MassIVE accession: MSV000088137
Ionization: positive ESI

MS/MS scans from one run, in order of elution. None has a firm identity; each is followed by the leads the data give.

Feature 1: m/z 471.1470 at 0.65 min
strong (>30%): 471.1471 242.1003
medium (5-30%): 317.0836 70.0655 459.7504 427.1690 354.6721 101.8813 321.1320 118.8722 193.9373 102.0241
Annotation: Fragments with one fitting formula: 70.0655 C4H8N+. Possible markers: 70.0655 (proline immonium).

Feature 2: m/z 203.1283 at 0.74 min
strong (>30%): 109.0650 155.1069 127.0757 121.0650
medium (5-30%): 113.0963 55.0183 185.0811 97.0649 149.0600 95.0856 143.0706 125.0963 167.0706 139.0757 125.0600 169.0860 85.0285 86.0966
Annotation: Fragments with one fitting formula: 155.1069 C9H15O2+, 143.0706 C7H11O3+, 127.0757 C7H11O2+, 125.0963 C8H13O+, 113.0963 C7H13O+, 97.0649 C6H9O+, 95.0856 C7H11+, 86.0966 C5H12N+, 85.0285 C4H5O2+, 55.0183 C3H3O+.

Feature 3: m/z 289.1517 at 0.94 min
strong (>30%): 289.1522 [precursor]
medium (5-30%): 72.0810 [C4H10N+] 86.0965 [C5H12N+] 74.0603 [C3H8NO+] 143.1181 [C7H15N2O+ (loss of C7H7NaO2)] 151.0389 [C8H7O3+ (loss of C6H15N2Na)] 95.0492 [C6H7O+ (loss of C8H15N2NaO2)] 83.0493 [C5H7O+] 123.0806 [C8H11O+ (loss of C6H11N2NaO2)] 127.0758 [C7H11O2+ (loss of C7H11N2NaO)] 105.0700 [C8H9+ (loss of C6H13N2NaO3)] 165.0906 [C10H13O2+ (loss of C4H9N2NaO)] 139.0391 [C7H7O3+ (loss of C7H15N2Na)] 109.0648 [C7H9O+ (loss of C7H13N2NaO2)] 119.0857 [C9H11+ (loss of C5H11N2NaO3)] 93.0701 [C7H9+ (loss of C7H13N2NaO3)] 116.0710 [C5H10NO2+ (loss of C9H12NNaO)] 272.1858
Annotation: Best ion formula, uncertain: C14H22N2NaO3+. This ion alone may not settle the call. Confidence 0.73.

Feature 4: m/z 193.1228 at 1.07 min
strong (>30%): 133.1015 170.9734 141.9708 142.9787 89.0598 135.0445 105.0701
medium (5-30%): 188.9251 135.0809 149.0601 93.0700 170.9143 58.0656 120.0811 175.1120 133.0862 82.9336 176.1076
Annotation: Losses from the precursor: H2O to 175.1120, C2H4O2 to 133.1015. Fragments with one fitting formula: 135.0809 C9H11O+, 133.1015 C10H13+, 120.0811 C8H10N+, 105.0701 C8H9+, 93.0700 C7H9+, 89.0598 C4H9O2+, 58.0656 C3H8N+. Possible markers: 120.0811 (phenylalanine immonium), 89.0598 (polyethylene glycol unit).

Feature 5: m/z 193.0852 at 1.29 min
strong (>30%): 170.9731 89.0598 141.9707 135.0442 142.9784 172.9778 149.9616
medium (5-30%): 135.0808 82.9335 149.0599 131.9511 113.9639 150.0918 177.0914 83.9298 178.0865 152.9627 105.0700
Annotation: Fragments with one fitting formula: 135.0808 C9H11O+, 105.0700 C8H9+, 89.0598 C4H9O2+. Possible markers: 89.0598 (polyethylene glycol unit).

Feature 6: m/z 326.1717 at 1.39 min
strong (>30%): 156.0769 [C6H10N3O2+ (loss of C9H14O3)] 326.1709 [precursor] 110.0714 [C5H8N3+] 95.0604 [C5H7N2+]
medium (5-30%): 236.0919 [C12H14NO4+ (loss of C3H10N2O)] 124.0872 [C6H10N3+] 138.1029 [C7H12N3+ (loss of C8H12O5)] 70.0655 [C4H8N+] 142.0505 [C6H8NO3+ (loss of C9H16N2O2)] 213.1233 [C10H17N2O3+ (loss of C5H7NO2)] 112.0872 [C5H10N3+] 71.0859 [C5H11+] 308.1122 157.0803 91.8873 110.0472 191.8534 111.0556 [C5H7N2O+]
Annotation: Best ion formula, uncertain: C15H24N3O5+. Confidence 0.51.
Possible structures for C15H23N3O5 [M+H]+ (probability): 13% O=C(O)CCCCCCCC(=O)NC(Cc1cnc[nH]1)C(=O)O (in silico); 87% not listed

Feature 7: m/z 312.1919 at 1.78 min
strong (>30%): 312.1919 [precursor] 151.0392 [C8H7O3+ (loss of C7H19N3O)] 266.1862 [C14H24N3O2+ (loss of CH2O2)]
medium (5-30%): 221.1651 [C13H21N2O+ (loss of C2H5NO3)] 294.1817 [C15H24N3O3+ (loss of H2O)] 248.1758 [C14H22N3O+ (loss of CH2O2 + H2O)] 110.0716 [C5H8N3+] 103.0392 [C4H7O3+] 248.9006 156.0773 [C6H10N3O2+ (loss of C9H16O2)]
weak (<5%): 70.0656 [C4H8N+] 85.0286 [C4H5O2+] 84.0811 [C5H10N+] 270.1331 100.9868 [C3HO4+] 91.8887 104.9753 69.0767
Annotation: Best ion formula, uncertain: C15H26N3O4+. Confidence 0.78.
Possible structures for C15H25N3O4 [M+H]+ (probability): 13% CCCCCC1OC(O)CC1n1cnc(CC(N)C(=O)O)c1; 87% not listed

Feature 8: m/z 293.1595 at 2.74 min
strong (>30%): 173.1175 [C9H17O3+ (loss of C4H8O4)] 155.1068 [C9H15O2+ (loss of C4H10O5)] 109.1013 [C8H13+ (loss of C5H12O7)] 153.0911 [C9H13O2+ (loss of C4H12O5)] 275.1493 [C13H23O6+ (loss of H2O)]
medium (5-30%): 67.0546 [C5H7+] 209.1176 [C12H17O3+ (loss of CH8O4)] 127.1120 [C8H15O+ (loss of C5H10O6)] 239.1642 125.0963 [C8H13O+ (loss of C5H12O6)] 107.0856 [C8H11+ (loss of C5H14O7)] 99.0441 [C5H7O2+ (loss of C8H18O5)] 123.0807 [C8H11O+ (loss of C5H14O6)] 95.0856 [C7H11+ (loss of C6H14O7)] 119.0858 [C9H11+ (loss of C4H14O7)] 71.0494 [C4H7O+] 137.0964 [C9H13O+ (loss of C4H12O6)] 93.0699 [C7H9+]
Annotation: A weak lead: MG 10:1;O3, C13H24O7, [M+H]+. Confidence 0.71.

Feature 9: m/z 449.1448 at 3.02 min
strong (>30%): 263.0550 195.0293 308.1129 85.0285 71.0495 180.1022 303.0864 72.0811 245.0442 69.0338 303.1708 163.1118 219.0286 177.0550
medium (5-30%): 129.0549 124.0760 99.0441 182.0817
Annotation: Losses from the precursor: C6H10O4 to 303.0864. Fragments with one fitting formula: 163.1118 C11H15O+, 129.0549 C6H9O3+, 124.0760 C7H10NO+, 99.0441 C5H7O2+, 85.0285 C4H5O2+, 72.0811 C4H10N+, 71.0495 C4H7O+, 69.0338 C4H5O+.

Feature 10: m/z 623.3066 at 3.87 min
strong (>30%): 301.1547 [C17H21N2O3+] 299.1389 [C17H19N2O3+]
medium (5-30%): 468.2130 [C25H30N3O6+ (loss of C8H13NO2)] 302.1580 138.0918 [C8H12NO+] 469.2172 289.1545 [C16H21N2O3+] 499.2297 305.1500 [C16H21N2O4+] 124.0760 [C7H10NO+] 300.1424
weak (<5%): 287.1393 [C16H19N2O3+] 353.2301 294.1681 408.1933 426.2275 72.9862 111.9955
Annotation: Ion C33H43N4O8+, likely [M+H]+ of C33H42N4O8; structure open. Class: Tetrapyrroles and derivatives. Confidence 0.84.

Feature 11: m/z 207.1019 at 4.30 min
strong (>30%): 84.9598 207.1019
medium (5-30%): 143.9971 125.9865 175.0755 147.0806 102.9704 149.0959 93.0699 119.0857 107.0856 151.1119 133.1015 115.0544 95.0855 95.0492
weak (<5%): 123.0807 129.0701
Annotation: Best ion formula, uncertain: C12H15O3+. May be an in-source fragment. Some main peaks are unassigned, so the spectrum may be mixed.

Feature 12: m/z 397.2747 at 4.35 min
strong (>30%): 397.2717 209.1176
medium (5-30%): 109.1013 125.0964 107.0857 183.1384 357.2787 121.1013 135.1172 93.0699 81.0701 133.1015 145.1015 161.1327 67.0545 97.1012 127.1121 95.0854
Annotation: Candidate ion formulas, none certain: C26H37O3+ 0.66. Under C26H37O3+: peaks explained: 209.1176 C12H17O3+, 183.1384 C11H19O2+, 161.1327 C12H17+, 145.1015 C11H13+, 135.1172 C10H15+, 133.1015 C10H13+, 127.1121 C8H15O+, 125.0964 C8H13O+, 121.1013 C9H13+, 109.1013 C8H13+, 107.0857 C8H11+, 97.1012 C7H13+, 95.0854 C7H11+, 93.0699 C7H9+, 81.0701 C6H9+, 67.0545 C5H7+.

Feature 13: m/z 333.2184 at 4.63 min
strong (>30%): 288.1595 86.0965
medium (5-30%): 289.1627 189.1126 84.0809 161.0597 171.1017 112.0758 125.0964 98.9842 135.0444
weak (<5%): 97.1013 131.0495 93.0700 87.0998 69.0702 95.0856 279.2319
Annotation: Fragments with one fitting formula: 171.1017 C9H15O3+, 125.0964 C8H13O+, 112.0758 C6H10NO+, 86.0965 C5H12N+, 84.0809 C5H10N+. Possible markers: 86.0965 (leucine or isoleucine immonium).

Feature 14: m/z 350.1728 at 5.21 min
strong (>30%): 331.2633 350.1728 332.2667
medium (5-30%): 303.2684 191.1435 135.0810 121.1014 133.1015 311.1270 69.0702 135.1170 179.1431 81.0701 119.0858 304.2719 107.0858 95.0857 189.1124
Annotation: Ion formula C20H25NNaO3+; adduct and structure open. This ion alone may not settle the call. Some main peaks are unassigned, so the spectrum may be mixed.

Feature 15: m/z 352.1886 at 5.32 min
strong (>30%): 352.1885 [precursor] 193.1228 [C12H17O2+ (loss of C8H10NNaO)] 291.1953
medium (5-30%): 80.9480 90.9767 311.1895 329.2000 [C20H27NO3+•] 293.1791 89.0597 165.0912 [C10H13O2+ (loss of C10H14NNaO)] 158.9641 123.0806 [C8H11O+] 109.1014 [C8H13+] 216.9233 171.1020 [C9H15O3+ (loss of C11H12NNa)] 97.0650 [C6H9O+] 195.1238
weak (<5%): 153.0912 [C9H13O2+ (loss of C11H14NNaO)]
Annotation: Tentatively Piperamide-C9:1, O=C(CCCCCCC=Cc1ccc2c(c1)OCO2)N1CCCC1 (C20H27NO3, [M+Na]+). Class: Benzodioxoles. This ion alone may not settle the call. Confidence 0.61.
